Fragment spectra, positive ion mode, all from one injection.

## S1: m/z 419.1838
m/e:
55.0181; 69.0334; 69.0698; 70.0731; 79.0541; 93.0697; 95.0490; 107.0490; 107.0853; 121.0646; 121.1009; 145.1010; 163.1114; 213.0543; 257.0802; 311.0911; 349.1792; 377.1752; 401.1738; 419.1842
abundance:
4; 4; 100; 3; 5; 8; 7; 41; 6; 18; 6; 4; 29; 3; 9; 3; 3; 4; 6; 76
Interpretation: Tentative formulas, best first: C26H27O5+ 0.85; C18H31N2O7S+ 0.12. If C26H27O5+: fragments: 401.1738 C26H25O4+, 257.0802 C15H13O4+, 163.1114 C11H15O+, 145.1010 C11H13+, 121.1009 C9H13+, 121.0646 C8H9O+, 107.0853 C8H11+, 107.0490 C7H7O+, 95.0490 C6H7O+, 93.0697 C7H9+, 79.0541 C6H7+, 69.0698 C5H9+, 69.0334 C4H5O+. Observed at 6.4 min.

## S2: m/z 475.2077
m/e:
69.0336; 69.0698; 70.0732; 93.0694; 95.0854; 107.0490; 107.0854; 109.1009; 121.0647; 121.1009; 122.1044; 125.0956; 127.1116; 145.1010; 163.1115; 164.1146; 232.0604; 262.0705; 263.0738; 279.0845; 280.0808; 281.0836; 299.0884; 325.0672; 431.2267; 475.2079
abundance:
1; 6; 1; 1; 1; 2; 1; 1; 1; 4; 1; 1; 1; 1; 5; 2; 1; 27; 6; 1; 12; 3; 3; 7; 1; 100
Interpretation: Likely metal adduct ion. Observed at 6.2 min.

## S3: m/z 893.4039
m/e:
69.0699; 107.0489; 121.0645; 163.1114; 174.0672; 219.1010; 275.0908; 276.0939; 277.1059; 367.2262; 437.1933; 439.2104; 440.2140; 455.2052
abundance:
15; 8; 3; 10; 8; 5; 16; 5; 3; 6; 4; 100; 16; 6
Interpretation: Fragments with one fitting formula: 163.1114 C11H15O+, 107.0489 C7H7O+, 69.0699 C5H9+. Observed at 5.9 min.

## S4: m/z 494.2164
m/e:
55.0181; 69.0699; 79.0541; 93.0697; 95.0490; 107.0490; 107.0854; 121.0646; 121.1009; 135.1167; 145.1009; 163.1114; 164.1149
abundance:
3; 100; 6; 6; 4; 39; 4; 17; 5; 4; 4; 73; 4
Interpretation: Tentative formulas, best first: C28H32NO7+ 0.85. If C28H32NO7+: main product ions: 163.1114 C11H15O+, 121.1009 C9H13+, 121.0646 C8H9O+, 107.0854 C8H11+, 107.0490 C7H7O+, 95.0490 C6H7O+, 93.0697 C7H9+, 79.0541 C6H7+, 69.0699 C5H9+. Observed at 6.3 min.

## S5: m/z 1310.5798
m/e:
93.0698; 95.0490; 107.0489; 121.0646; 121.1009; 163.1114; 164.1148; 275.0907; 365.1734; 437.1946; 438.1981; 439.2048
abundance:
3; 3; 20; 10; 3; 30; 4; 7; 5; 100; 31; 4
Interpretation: Fragments with one fitting formula: 163.1114 C11H15O+, 121.0646 C8H9O+, 107.0489 C7H7O+. Observed at 6.4 min.

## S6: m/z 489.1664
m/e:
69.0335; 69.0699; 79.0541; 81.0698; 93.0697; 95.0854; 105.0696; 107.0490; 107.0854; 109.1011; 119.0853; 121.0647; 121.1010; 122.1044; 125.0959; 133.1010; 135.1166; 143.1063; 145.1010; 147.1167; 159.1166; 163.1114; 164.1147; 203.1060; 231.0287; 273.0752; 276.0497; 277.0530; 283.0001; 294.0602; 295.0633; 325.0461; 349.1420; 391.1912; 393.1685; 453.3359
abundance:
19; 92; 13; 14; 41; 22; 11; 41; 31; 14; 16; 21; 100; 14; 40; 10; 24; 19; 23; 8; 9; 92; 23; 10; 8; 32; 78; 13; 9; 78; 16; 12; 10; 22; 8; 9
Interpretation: Fragments with one fitting formula: 163.1114 C11H15O+, 159.1166 C12H15+, 147.1167 C11H15+, 145.1010 C11H13+, 143.1063 C8H15O2+, 135.1166 C10H15+, 133.1010 C10H13+, 125.0959 C8H13O+, 121.1010 C9H13+, 121.0647 C8H9O+, 119.0853 C9H11+, 109.1011 C8H13+, 107.0854 C8H11+, 107.0490 C7H7O+, 105.0696 C8H9+, 95.0854 C7H11+, 93.0697 C7H9+, 81.0698 C6H9+, 79.0541 C6H7+, 69.0699 C5H9+, 69.0335 C4H5O+. Observed at 6.2 min.

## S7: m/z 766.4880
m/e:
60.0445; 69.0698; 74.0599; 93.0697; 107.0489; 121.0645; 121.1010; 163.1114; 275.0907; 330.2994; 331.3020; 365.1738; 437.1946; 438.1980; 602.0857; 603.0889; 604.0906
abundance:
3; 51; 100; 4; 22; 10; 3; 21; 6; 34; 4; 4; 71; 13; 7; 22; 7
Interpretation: Fragments with one fitting formula: 163.1114 C11H15O+, 121.0645 C8H9O+, 107.0489 C7H7O+, 74.0599 C3H8NO+, 69.0698 C5H9+. Observed at 6.3 min.

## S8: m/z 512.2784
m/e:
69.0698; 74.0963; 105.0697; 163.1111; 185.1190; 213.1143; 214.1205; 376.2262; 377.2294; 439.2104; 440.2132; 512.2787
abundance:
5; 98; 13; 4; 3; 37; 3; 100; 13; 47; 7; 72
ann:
C5H9+; C4H12N+; C8H9+; -; -; C14H15NO+•; -; C25H30NO2+; -; -; -; C33H38NO4+ (precursor)
Interpretation: Ion formula probably C33H38NO4+. This ion alone may not settle the call. Observed at 6.0 min.

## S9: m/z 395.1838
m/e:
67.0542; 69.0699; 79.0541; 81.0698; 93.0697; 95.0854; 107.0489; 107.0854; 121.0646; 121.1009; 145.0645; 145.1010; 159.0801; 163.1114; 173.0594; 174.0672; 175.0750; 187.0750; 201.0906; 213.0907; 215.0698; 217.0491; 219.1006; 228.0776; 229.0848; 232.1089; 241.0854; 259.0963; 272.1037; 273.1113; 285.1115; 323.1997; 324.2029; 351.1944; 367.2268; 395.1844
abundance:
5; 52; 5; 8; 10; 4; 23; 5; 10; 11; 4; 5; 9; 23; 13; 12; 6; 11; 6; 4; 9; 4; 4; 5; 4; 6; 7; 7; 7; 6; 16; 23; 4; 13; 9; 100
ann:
C5H7+; C5H9+; C6H7+; C6H9+; C7H9+; C7H11+; C7H7O+; C8H11+; C8H9O+; C9H13+; C10H9O+; C11H13+; C11H11O+; C11H15O+; C11H9O2+; C11H10O2+•; C11H11O2+; C12H11O2+; C13H13O2+; C14H13O2+; C13H11O3+; C12H9O4+; C13H15O3+; -; C14H13O3+; C14H16O3+•; C15H13O3+; C15H15O4+; C16H16O4+•; C16H17O4+; C17H17O4+; C22H27O2+ loss of C2O3; -; C23H27O3+ loss of CO2; -; C24H27O5+ (precursor)
Interpretation: Ion formula probably C24H27O5+. Observed at 6.0 min.

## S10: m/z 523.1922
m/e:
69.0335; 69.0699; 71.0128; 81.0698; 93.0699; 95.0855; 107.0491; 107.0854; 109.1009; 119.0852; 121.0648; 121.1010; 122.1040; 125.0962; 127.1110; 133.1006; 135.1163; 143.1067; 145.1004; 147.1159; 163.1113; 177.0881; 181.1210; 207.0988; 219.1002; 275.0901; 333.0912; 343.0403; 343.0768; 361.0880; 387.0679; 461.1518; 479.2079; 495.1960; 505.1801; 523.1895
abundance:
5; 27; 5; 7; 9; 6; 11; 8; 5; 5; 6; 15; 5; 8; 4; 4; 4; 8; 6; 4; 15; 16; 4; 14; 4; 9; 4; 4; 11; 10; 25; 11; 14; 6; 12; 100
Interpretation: Fragments with one fitting formula: 163.1113 C11H15O+, 145.1004 C11H13+, 143.1067 C8H15O2+, 135.1163 C10H15+, 133.1006 C10H13+, 125.0962 C8H13O+, 121.1010 C9H13+, 121.0648 C8H9O+, 119.0852 C9H11+, 109.1009 C8H13+, 107.0854 C8H11+, 107.0491 C7H7O+, 95.0855 C7H11+, 93.0699 C7H9+, 81.0698 C6H9+, 71.0128 C3H3O2+, 69.0699 C5H9+, 69.0335 C4H5O+. Observed at 5.8 min.

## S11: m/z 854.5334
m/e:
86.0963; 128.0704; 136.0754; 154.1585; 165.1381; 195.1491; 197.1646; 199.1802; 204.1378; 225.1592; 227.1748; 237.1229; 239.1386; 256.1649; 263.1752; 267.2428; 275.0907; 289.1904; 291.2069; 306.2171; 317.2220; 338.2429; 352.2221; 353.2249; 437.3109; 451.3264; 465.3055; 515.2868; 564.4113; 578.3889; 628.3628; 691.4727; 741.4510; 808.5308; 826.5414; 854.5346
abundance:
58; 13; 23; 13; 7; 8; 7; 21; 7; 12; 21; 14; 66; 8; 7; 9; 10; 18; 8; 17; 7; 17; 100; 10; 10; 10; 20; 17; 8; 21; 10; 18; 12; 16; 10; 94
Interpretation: Fragments with one fitting formula: 165.1381 C10H17N2+, 154.1585 C10H20N+, 136.0754 C8H10NO+, 128.0704 C6H10NO2+, 86.0963 C5H12N+. Possible markers: 136.0754 (tyrosine immonium), 86.0963 (leucine or isoleucine immonium). Observed at 6.2 min.

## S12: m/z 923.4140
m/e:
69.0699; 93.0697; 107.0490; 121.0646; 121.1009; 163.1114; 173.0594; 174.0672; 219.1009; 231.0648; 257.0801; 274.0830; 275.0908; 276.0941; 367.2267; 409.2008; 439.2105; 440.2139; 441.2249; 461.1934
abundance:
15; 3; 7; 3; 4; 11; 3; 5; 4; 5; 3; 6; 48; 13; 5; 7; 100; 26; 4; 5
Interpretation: Fragments with one fitting formula: 163.1114 C11H15O+, 107.0490 C7H7O+, 69.0699 C5H9+. Observed at 6.2 min.

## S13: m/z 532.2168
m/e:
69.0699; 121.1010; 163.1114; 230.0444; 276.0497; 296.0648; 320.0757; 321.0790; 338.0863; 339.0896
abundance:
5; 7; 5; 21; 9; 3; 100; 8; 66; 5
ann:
C5H9+; C9H13+; C11H15O+; C12H8NO4+; C13H10NO6+; -; C15H14NO7+; -; C15H16NO8+; -
Interpretation: C27H34NO10+; most likely C27H33NO10 as [M+H]+. No structure assigned. Observed at 6.1 min.

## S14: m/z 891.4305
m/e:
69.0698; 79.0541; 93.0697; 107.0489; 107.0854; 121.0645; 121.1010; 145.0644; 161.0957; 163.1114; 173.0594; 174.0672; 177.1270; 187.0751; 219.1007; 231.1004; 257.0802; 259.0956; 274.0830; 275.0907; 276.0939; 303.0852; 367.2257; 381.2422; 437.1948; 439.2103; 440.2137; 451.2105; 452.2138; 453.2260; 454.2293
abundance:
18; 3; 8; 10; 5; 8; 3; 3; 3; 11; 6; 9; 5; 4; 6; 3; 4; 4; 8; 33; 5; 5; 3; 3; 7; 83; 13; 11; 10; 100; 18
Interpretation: Fragments with one fitting formula: 163.1114 C11H15O+, 121.0645 C8H9O+, 107.0489 C7H7O+, 93.0697 C7H9+, 69.0698 C5H9+. Observed at 6.2 min.

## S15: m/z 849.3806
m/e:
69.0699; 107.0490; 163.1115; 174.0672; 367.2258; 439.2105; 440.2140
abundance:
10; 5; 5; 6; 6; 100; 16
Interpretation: Fragments with one fitting formula: 163.1115 C11H15O+, 69.0699 C5H9+. Observed at 5.9 min.

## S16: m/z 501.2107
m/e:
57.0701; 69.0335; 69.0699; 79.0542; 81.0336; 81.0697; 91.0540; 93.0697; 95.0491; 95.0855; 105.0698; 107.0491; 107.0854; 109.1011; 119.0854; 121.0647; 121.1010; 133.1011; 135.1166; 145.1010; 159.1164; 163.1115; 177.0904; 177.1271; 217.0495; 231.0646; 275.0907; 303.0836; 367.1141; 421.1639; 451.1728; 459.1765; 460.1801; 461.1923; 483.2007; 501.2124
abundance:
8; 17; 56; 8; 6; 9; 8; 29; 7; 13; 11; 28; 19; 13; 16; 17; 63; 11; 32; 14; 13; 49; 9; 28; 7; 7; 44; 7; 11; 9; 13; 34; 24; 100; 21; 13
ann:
C4H9+; C4H5O+; C5H9+; C6H7+; C5H5O+; C6H9+; C7H7+; C7H9+; C6H7O+; C7H11+; C8H9+; C7H7O+; C8H11+; C8H13+; C9H11+; C8H9O+; C9H13+; C10H13+; C10H15+; C11H13+; C12H15+; C11H15O+; C11H13O2+; C12H17O+; C12H9O4+; C13H11O4+; C15H15O5+; -; -; C25H25O6+ loss of C2H8O3; C26H27O7+ loss of CH6O2; -; -; -; C27H31O8+ loss of H2O; C27H33O9+ (precursor)
Interpretation: Ion formula probably C27H33O9+. Observed at 5.8 min.

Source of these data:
Organism: Alternaria
Mass spectrometer: Q Exactive
Preparation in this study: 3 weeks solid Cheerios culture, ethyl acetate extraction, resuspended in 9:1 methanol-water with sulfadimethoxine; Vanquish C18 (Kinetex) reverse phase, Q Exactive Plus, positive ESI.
Extract: ethyl acetate
Material: fungal culture extract
Method: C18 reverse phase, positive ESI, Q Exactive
Time: 3 weeks
Data set: Chemical and Genetic Fungal Diversity
Keywords: LCMS, ALTERNARIA
